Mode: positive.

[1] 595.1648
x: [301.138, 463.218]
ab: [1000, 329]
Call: Ion formula probably C27H31O15+. This scan alone may not settle the call. Some main peaks are unassigned, so the spectrum may be mixed. tR 46.5 min. Collision energy 35.

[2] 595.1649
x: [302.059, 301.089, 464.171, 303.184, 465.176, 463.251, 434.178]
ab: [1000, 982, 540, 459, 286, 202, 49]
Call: Ion formula C27H31O15+; adduct and structure open. This scan alone may not settle the call. tR 46.5 min. Collision energy 35.

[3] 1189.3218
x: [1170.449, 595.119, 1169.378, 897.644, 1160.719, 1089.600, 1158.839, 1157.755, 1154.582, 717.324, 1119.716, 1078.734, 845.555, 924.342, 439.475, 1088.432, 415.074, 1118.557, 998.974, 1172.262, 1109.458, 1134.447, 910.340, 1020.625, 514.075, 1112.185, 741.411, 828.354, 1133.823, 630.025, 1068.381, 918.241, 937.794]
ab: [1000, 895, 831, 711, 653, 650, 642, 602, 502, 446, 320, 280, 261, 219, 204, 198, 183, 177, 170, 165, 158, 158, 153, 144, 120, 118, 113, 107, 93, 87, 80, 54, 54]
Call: Ion formula probably C54H61O30+. Some main peaks are unassigned, so the spectrum may be mixed. tR 46.4 min. Collision energy 35.

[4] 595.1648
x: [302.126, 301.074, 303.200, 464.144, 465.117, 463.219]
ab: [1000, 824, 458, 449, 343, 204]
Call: Ion formula probably C27H31O15+. This scan alone may not settle the call. Some main peaks are unassigned, so the spectrum may be mixed. tR 46.6 min. Collision energy 35.

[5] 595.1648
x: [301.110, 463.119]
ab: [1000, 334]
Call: Ion formula C27H31O15+; adduct and structure open. This scan alone may not settle the call. tR 46.5 min. Collision energy 35.

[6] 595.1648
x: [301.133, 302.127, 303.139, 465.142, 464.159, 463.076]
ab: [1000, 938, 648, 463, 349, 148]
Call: Ion formula probably C27H31O15+. This scan alone may not settle the call. tR 46.5 min. Collision energy 35.

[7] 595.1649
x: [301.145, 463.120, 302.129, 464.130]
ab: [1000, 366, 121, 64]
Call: Ion formula C27H31O15+; adduct and structure open. This scan alone may not settle the call. tR 46.5 min. Collision energy 35.

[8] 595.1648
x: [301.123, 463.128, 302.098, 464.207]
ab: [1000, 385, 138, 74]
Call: Ion formula probably C27H31O15+. This scan alone may not settle the call. Estimated probability 0.80. tR 46.5 min. Collision energy 35.
Peaks:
- m/z 301.123 C21H17O2+

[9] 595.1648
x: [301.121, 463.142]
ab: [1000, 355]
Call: Ion formula C27H31O15+; adduct and structure open. This scan alone may not settle the call. tR 46.5 min. Collision energy 35.

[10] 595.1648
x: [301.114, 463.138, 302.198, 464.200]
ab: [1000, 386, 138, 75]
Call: Ion formula C27H31O15+; adduct and structure open. This scan alone may not settle the call. Estimated probability 0.97. tR 46.5 min. Collision energy 35.
Peaks:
- m/z 463.138 C26H23O8+ loss of CH8O7
- m/z 301.114 C10H21O10+

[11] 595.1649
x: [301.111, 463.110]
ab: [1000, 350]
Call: Ion formula C27H31O15+; adduct and structure open. This scan alone may not settle the call. tR 46.5 min. Collision energy 35.

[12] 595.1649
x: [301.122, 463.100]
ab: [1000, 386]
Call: Ion formula C27H31O15+; adduct and structure open. This scan alone may not settle the call. Estimated probability 0.97. tR 46.4 min. Collision energy 35.
Peaks:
- m/z 301.122 C21H17O2+

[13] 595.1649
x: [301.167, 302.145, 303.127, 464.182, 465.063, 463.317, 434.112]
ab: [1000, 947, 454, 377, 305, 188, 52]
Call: Ion formula C27H31O15+; adduct and structure open. This scan alone may not settle the call. tR 46.4 min. Collision energy 35.

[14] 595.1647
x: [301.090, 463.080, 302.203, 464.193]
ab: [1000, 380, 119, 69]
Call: Ion formula probably C27H31O15+. This scan alone may not settle the call. tR 46.6 min. Collision energy 35.

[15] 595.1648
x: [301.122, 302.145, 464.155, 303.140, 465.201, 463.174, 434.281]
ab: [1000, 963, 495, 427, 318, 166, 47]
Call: Ion formula C27H31O15+; adduct and structure open. This scan alone may not settle the call. tR 46.5 min. Collision energy 35.

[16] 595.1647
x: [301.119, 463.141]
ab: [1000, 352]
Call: Ion formula probably C27H31O15+. This scan alone may not settle the call. Some main peaks are unassigned, so the spectrum may be mixed. tR 46.6 min. Collision energy 35.

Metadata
Listed for the study as a whole: Petroselinum crispum, blank sample
MS platform: LTQ-FT (Thermo Fisher Scientific)
Sample metadata: organism: Petroselinum crispum; treatment: cultivation shelf grown; tissue: shoot
Title: LC-MS analysis of parsley
